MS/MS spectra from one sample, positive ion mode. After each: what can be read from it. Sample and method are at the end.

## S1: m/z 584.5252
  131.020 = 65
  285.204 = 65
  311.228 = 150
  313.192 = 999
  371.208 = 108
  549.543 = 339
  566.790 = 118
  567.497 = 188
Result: Tentative composition C35H70NO5+. Some main peaks are unassigned, so the spectrum may be mixed. Observed at 1356 s.

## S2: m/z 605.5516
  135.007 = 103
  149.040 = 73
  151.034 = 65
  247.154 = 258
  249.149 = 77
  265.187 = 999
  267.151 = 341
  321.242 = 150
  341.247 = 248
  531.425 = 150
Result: Ion formula C39H73O4+; adduct and structure open. A better scan would help confirm this. Some main peaks are unassigned, so the spectrum may be mixed. Observed at 1171 s.

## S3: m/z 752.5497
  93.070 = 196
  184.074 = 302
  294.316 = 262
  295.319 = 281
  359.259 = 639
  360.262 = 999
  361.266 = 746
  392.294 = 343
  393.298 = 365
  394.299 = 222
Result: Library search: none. No confident formula. Low-mass fragments fit 93.070 C7H9+. Observed at 1275 s.

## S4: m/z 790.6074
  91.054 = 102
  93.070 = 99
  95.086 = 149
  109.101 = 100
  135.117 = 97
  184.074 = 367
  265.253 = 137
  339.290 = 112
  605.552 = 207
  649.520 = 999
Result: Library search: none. No confident formula. Low-mass fragments fit 135.117 C10H15+, 109.101 C8H13+, 95.086 C7H11+, 93.070 C7H9+, 91.054 C7H7+. Observed at 1159 s.

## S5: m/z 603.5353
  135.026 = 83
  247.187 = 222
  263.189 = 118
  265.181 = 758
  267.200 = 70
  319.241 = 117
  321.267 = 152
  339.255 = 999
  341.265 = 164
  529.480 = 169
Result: Ion formula C39H71O4+; adduct and structure open. A better scan would help confirm this. Observed at 1079 s.

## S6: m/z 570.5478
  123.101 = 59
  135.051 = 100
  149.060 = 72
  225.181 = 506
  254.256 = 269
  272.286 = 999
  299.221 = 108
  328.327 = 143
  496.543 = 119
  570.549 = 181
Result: Tentative composition C35H72NO4+. A better scan would help confirm this. Some main peaks are unassigned, so the spectrum may be mixed. Observed at 1374 s.

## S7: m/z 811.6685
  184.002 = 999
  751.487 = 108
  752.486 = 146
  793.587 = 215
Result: A weak lead: SM 42:3;O2, C47H91N2O6P, [M+H]+. A better scan would help confirm this. Observed at 1351 s.
Assigned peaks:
  m/z 184.002 C3H7NO6P+

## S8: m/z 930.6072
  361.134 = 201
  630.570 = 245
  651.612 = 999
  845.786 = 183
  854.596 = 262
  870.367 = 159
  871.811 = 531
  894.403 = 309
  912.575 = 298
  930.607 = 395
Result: Tentative composition C49H89NO13P+. Observed at 1063 s.

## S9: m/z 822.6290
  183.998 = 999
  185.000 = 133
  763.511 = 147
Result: Tentative composition C48H87NO7P+. The selected precursor is its M+2 isotope peak. Observed at 1305 s.

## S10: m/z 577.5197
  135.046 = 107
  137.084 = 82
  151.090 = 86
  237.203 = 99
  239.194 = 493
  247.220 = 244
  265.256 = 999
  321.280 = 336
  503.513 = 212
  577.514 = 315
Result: Ion formula C37H69O4+; adduct and structure open. A better scan would help confirm this. Some main peaks are unassigned, so the spectrum may be mixed. Observed at 1049 s.

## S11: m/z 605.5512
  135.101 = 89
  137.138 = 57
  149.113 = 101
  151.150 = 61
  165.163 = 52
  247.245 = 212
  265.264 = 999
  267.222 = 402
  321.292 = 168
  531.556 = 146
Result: Tentative composition C39H73O4+. Some main peaks are unassigned, so the spectrum may be mixed. Observed at 1151 s.

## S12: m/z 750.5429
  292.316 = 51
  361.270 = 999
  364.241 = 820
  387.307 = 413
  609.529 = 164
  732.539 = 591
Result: Tentative composition C43H77NO7P+. Observed at 1241 s.

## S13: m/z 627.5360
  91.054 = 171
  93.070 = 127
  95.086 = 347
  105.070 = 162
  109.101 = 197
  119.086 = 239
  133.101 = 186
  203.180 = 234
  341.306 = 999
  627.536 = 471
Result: Tentative composition C41H71O4+. Observed at 1085 s.
Assigned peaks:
  m/z 627.536 C41H71O4+ precursor
  m/z 341.306 C21H41O3+
  m/z 203.180 C15H23+
  m/z 133.101 C10H13+
  m/z 119.086 C9H11+
  m/z 109.101 C8H13+
  m/z 105.070 C8H9+
  m/z 95.086 C7H11+
  m/z 93.070 C7H9+
  m/z 91.054 C7H7+

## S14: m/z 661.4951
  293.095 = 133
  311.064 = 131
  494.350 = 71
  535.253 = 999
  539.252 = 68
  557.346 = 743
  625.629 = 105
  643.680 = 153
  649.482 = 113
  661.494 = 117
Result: Tentative composition C42H65N2O4+. This ion alone may not settle the call. Some main peaks are unassigned, so the spectrum may be mixed. Observed at 1047 s.

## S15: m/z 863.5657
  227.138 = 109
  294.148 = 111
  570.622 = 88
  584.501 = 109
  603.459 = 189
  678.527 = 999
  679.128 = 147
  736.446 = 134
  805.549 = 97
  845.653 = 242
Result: Tentative composition C45H84O13P+. This ion alone may not settle the call. Observed at 1044 s.

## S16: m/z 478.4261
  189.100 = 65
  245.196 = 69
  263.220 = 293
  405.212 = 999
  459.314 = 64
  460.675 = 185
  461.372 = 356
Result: Tentative composition C30H56NO3+. Some main peaks are unassigned, so the spectrum may be mixed. Observed at 1101 s.

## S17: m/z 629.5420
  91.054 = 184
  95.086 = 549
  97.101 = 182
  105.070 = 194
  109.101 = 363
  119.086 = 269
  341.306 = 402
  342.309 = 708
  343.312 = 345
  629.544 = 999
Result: Tentative composition C41H71O4+. Class: Glycerolipids. The selected precursor is its M+2 isotope peak. Observed at 1059 s.

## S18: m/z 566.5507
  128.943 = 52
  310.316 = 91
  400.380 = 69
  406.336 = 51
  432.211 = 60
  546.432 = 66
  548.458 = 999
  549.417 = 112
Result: Tentative composition C36H72NO3+. A better scan would help confirm this. Some main peaks are unassigned, so the spectrum may be mixed. Observed at 1366 s.

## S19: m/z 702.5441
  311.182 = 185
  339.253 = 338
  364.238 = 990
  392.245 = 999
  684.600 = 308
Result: Ion formula C39H77NO7P+; adduct and structure open. A better scan would help confirm this. Observed at 1344 s.

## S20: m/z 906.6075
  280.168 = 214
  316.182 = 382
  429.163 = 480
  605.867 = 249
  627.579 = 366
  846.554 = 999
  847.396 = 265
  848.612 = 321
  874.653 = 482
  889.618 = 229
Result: Tentative composition C47H89NO13P+. Observed at 1117 s.
Assigned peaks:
  m/z 846.554 C44H81NO12P+ loss of C3H8O
  m/z 429.163 C27H26O3P+
  m/z 316.182 C23H24O+•
  m/z 280.168 C12H27NO4P+

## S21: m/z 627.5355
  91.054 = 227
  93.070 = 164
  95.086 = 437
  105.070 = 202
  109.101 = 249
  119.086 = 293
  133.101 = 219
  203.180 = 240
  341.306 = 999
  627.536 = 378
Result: Tentative composition C41H71O4+. Observed at 1051 s.
Assigned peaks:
  m/z 627.536 C41H71O4+ precursor
  m/z 341.306 C21H41O3+
  m/z 203.180 C15H23+
  m/z 133.101 C10H13+
  m/z 119.086 C9H11+
  m/z 109.101 C8H13+
  m/z 105.070 C8H9+
  m/z 95.086 C7H11+
  m/z 93.070 C7H9+
  m/z 91.054 C7H7+

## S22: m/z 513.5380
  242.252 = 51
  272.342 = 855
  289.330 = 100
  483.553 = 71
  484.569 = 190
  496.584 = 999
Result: Likely inorganic or metal-containing ion. A better scan would help confirm this. Observed at 1215 s.

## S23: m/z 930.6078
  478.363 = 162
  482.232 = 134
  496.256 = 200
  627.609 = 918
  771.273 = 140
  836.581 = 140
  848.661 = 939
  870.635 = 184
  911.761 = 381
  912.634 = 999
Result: Tentative composition C49H89NO13P+. Some main peaks are unassigned, so the spectrum may be mixed. Observed at 1104 s.

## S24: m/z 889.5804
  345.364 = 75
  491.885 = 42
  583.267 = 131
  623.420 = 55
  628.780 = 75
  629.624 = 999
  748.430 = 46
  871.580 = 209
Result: A weak lead: PI 38:3, C47H85O13P, [M+H]+. A better scan would help confirm this. Observed at 1136 s.
Assigned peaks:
  m/z 629.624 C43H81O2+

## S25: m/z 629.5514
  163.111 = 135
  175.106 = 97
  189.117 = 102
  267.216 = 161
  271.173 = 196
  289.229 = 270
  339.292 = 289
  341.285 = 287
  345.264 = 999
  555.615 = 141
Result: Tentative composition C41H73O4+. Some main peaks are unassigned, so the spectrum may be mixed. Observed at 1098 s.

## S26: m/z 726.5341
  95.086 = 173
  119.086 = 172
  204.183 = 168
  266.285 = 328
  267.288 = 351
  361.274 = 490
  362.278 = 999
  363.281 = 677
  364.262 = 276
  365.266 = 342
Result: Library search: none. No confident formula. Low-mass fragments fit 119.086 C9H11+, 95.086 C7H11+. Observed at 1235 s.

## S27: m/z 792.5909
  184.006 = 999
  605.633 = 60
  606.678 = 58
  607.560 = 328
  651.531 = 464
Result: Tentative composition C46H83NO7P+. Observed at 1204 s.

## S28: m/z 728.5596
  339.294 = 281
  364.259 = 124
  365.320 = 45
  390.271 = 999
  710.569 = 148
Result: Tentative composition C41H79NO7P+. Observed at 1337 s.

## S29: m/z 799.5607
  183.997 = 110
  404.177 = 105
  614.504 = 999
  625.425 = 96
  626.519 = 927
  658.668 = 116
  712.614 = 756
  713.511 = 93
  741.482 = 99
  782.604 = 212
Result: Tentative composition C43H80N2O9P+. Observed at 1022 s.
Assigned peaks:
  m/z 741.482 C39H70N2O9P+ loss of C4H10
  m/z 625.425 C35H62O7P+ loss of C8H18N2O2

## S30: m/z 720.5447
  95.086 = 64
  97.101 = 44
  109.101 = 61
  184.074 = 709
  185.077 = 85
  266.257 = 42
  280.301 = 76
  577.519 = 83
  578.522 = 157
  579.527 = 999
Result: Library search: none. No confident formula. Losses from the precursor: C2H8NO4P to 579.527. Low-mass fragments fit 109.101 C8H13+, 95.086 C7H11+. Observed at 1278 s.

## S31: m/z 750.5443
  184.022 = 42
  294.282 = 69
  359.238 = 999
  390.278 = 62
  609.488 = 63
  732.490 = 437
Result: Probably PE 38:4, C43H78NO8P, as [M+H-H2O]+. Observed at 1274 s.
Assigned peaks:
  m/z 390.278 C20H41NO4P+
  m/z 359.238 C26H31O+

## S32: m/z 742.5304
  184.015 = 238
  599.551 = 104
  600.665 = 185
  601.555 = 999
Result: Tentative composition C41H75NO8P+. Class: Glycerophospholipids. The selected precursor is its M+2 isotope peak. Observed at 1180 s.

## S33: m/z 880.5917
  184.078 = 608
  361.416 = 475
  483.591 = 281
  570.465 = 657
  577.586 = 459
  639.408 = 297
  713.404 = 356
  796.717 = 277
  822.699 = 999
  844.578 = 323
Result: Tentative composition C45H87NO13P+. Observed at 1052 s.

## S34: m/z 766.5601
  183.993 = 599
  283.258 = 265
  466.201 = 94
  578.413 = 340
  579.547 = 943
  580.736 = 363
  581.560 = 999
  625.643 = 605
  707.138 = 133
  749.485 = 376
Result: Tentative composition C40H81NO10P+. Observed at 1049 s.

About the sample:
Organism or sample type: Homo sapiens
MS platform: LTQ Orbitrap Velos
Sample metadata: material: cells; treatment: mock infection; strain: HEK293T-ACE2
Data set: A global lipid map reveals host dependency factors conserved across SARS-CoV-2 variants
